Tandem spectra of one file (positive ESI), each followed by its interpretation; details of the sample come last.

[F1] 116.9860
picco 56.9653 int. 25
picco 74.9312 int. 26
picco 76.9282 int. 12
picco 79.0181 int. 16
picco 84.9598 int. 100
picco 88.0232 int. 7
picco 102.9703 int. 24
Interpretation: Likely inorganic or metal-containing ion. Estimated probability 0.80. Retention 0.3 min.

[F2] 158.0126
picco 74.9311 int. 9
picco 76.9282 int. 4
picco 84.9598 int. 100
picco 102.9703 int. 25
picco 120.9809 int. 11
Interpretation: Reads as calcium adduct ion (CaC4H8NO3+). Estimated probability 0.67. Retention 0.3 min.

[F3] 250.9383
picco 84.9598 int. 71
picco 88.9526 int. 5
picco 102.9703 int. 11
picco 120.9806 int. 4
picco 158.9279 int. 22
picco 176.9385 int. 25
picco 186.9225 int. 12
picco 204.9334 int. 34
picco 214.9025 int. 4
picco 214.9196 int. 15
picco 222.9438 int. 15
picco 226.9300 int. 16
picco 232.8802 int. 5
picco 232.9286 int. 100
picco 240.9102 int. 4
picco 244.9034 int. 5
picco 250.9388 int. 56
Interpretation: Likely inorganic or metal-containing ion. Estimated probability 0.80. Retention 0.3 min.

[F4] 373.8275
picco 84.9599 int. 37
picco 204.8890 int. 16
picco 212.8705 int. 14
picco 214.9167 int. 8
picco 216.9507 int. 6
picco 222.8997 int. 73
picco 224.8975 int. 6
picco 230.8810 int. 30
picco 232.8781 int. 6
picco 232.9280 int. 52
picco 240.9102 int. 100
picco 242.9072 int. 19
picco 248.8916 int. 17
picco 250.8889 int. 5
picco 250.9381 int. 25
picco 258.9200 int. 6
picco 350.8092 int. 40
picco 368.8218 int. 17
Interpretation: Likely inorganic or metal-containing ion. Estimated probability 0.80. Retention 0.3 min.

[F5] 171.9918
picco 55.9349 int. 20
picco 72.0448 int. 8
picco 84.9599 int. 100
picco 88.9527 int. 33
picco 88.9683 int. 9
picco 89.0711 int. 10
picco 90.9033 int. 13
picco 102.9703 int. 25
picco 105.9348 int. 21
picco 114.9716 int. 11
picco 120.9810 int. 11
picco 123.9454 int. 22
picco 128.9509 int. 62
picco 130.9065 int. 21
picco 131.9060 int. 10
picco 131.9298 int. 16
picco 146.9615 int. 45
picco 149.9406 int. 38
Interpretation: Likely inorganic or metal-containing ion. Estimated probability 0.80. Retention 0.3 min.

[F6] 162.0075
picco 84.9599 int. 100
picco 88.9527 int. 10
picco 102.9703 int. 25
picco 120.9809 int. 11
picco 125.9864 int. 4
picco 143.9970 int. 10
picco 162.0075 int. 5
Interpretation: Likely inorganic or metal-containing ion. Estimated probability 0.80. Retention 0.3 min.

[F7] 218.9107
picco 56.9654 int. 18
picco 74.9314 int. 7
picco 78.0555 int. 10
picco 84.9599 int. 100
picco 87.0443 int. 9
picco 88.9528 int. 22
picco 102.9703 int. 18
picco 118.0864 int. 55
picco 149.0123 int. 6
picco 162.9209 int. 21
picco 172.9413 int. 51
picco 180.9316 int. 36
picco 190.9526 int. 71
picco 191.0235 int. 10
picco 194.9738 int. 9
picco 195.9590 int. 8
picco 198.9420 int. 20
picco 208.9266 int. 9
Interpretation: Likely inorganic or metal-containing ion. Estimated probability 0.80. Retention 0.3 min.

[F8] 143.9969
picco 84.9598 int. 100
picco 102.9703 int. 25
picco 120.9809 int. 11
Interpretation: Likely inorganic or metal-containing ion. Estimated probability 0.80. Retention 0.3 min.

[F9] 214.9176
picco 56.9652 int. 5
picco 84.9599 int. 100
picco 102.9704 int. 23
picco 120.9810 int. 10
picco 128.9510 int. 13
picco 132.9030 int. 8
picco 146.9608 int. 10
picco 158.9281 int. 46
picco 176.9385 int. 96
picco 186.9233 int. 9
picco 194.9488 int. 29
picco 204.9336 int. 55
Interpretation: Likely inorganic or metal-containing ion. Estimated probability 0.80. Retention 0.4 min.

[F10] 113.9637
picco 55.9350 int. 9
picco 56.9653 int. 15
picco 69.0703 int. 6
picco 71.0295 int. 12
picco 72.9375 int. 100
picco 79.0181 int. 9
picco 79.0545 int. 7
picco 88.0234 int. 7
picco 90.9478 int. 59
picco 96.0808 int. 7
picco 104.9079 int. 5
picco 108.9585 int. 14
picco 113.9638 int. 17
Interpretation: Reads as iron adduct ion (FeC2H4NO+). Estimated probability 0.97. Retention 0.4 min.

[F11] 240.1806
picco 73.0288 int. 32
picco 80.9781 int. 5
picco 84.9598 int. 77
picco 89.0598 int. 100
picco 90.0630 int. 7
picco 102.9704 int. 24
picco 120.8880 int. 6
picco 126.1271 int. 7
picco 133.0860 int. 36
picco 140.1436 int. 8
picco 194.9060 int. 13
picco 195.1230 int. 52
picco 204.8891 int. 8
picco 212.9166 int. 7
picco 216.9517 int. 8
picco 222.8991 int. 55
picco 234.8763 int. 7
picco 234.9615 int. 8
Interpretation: Ion C10H26NO5+, likely [M+NH4]+ of C10H22O5; structure open. Much of the strong signal is not assigned to this ion. Retention 0.4 min.

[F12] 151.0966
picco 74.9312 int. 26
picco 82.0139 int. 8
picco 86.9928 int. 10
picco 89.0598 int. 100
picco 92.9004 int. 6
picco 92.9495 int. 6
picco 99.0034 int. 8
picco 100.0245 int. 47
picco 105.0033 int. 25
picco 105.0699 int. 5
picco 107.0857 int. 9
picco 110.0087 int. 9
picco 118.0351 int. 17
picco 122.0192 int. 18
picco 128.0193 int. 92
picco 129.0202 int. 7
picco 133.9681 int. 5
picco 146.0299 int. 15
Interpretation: Likely Triethylene glycol, OCCOCCOCCO (C6H14O4, [M+H]+). Much of the strong signal is not assigned to this ion. Retention 0.4 min.

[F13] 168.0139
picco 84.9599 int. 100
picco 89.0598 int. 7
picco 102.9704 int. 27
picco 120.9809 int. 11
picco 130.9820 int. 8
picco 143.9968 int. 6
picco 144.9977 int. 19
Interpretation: Likely inorganic or metal-containing ion. Estimated probability 0.80. Retention 0.4 min.

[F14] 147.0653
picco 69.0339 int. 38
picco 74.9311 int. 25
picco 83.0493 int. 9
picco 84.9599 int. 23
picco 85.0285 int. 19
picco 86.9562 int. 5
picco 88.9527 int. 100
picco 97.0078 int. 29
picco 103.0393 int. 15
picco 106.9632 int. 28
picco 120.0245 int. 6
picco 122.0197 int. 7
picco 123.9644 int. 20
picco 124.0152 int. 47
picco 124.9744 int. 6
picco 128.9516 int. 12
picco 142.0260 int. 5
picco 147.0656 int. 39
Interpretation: Composition C6H11O4+; not identified further. Much of the strong signal is not assigned to this ion. Retention 0.4 min.

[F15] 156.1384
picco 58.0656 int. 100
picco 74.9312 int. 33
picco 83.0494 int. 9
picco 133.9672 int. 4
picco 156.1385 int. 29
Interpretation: Tentatively Triacetonamine, CC1(C)CC(=O)CC(C)(C)N1 (C9H17NO, [M+H]+). Likely class: Piperidines. Estimated probability 0.67. Retention 0.4 min.
Ranked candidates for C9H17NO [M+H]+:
  Triacetonamine, CC1(C)CC(=O)CC(C)(C)N1, p=0.67
  2,2,6,6-tetramethylpiperidin-3-one, CC1(C)CCC(=O)C(C)(C)N1, p=0.03
  not listed, p=0.30
Peak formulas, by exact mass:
  58.0656: C3H8N+
  83.0494: C5H7O+
  156.1385: C9H18NO+ precursor

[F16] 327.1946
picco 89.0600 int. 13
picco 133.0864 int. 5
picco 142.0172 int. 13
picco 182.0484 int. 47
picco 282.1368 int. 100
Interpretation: Ion formula probably C21H27O3+. This spectrum alone may not be enough to confirm it. Much of the strong signal is not assigned to this ion. Retention 0.4 min.

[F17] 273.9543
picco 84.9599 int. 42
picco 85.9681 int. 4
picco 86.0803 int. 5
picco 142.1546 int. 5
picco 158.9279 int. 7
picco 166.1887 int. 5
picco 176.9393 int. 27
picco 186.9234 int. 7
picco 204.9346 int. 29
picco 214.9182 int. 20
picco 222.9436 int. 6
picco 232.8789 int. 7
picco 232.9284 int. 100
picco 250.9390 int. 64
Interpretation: Likely inorganic or metal-containing ion. Estimated probability 0.80. Retention 0.4 min.

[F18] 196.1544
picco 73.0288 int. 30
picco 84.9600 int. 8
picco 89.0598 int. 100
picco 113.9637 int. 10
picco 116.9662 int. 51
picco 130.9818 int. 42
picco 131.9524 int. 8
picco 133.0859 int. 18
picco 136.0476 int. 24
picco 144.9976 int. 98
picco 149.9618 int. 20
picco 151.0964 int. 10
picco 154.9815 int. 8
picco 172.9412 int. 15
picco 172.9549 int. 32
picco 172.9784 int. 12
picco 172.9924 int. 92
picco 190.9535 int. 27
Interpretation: Likely 2-[2-(2-Ethoxyethoxy)ethoxy]ethanol, CCOCCOCCOCCO (C8H18O4, [M+NH4]+). Much of the strong signal is not assigned to this ion. Retention 0.4 min.

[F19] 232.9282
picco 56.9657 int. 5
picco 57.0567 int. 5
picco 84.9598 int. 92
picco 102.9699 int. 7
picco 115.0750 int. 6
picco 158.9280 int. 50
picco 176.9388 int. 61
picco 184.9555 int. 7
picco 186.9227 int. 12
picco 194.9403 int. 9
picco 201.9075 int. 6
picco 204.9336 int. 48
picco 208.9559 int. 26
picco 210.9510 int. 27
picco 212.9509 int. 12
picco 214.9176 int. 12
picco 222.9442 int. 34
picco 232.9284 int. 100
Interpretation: Likely inorganic or metal-containing ion. Estimated probability 0.80. Retention 0.4 min.

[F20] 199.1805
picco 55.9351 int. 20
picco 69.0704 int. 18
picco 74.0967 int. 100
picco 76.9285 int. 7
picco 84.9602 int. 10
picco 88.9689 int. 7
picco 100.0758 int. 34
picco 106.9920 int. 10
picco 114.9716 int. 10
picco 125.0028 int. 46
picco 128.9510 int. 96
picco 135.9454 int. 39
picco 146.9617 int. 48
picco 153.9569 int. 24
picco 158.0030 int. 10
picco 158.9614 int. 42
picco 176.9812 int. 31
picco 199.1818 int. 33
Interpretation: Ion C11H23N2O+, likely [M+H]+ of C11H22N2O; structure open. Much of the strong signal is not assigned to this ion. Retention 0.4 min.

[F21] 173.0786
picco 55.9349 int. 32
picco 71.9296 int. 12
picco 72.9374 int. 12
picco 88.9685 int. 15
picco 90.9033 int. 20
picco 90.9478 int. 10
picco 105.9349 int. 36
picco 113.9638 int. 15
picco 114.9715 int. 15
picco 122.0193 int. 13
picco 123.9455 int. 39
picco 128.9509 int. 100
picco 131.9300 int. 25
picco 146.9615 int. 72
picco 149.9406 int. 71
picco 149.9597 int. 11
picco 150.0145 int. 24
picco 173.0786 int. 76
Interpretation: Composition C6H14NaO4+; not identified further. Another ion of the same compound would help confirm this. Much of the strong signal is not assigned to this ion. Retention 0.4 min.

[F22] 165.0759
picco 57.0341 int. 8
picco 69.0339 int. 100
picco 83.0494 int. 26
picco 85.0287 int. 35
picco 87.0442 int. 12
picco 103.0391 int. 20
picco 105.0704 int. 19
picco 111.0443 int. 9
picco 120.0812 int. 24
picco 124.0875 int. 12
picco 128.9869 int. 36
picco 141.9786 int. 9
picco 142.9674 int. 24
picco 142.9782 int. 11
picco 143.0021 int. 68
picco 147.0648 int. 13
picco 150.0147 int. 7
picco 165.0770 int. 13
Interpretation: Precursor loses H2O to 147.0648. By mass alone: 103.0391 C4H7O3+, 87.0442 C4H7O2+, 57.0341 C3H5O+. Retention 0.4 min.

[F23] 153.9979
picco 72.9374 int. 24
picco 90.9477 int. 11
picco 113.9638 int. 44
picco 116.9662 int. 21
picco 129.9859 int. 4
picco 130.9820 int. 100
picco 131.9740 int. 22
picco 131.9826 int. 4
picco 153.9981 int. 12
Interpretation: Likely inorganic or metal-containing ion. Estimated probability 0.80. Retention 0.4 min.

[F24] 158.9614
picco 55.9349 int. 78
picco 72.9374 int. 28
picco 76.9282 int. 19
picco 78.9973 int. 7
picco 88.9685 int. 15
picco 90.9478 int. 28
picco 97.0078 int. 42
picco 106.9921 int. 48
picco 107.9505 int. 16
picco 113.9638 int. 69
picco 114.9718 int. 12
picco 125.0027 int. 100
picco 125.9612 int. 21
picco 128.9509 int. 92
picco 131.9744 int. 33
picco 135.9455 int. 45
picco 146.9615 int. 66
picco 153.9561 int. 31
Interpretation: Likely inorganic or metal-containing ion. Estimated probability 0.80. Retention 0.4 min.

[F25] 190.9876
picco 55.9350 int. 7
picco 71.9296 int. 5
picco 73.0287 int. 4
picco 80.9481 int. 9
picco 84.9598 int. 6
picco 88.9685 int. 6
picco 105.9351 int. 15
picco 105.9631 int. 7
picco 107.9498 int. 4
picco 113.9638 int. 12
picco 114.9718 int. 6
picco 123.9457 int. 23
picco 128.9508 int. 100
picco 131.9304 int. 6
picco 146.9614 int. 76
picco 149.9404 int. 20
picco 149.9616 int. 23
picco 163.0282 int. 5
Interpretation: Likely inorganic or metal-containing ion. Estimated probability 0.80. Retention 0.4 min.

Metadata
Instrument: Q Exactive
Method: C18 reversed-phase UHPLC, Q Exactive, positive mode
Run type: blank
Study: EMP 500 Metabolomics
Accession: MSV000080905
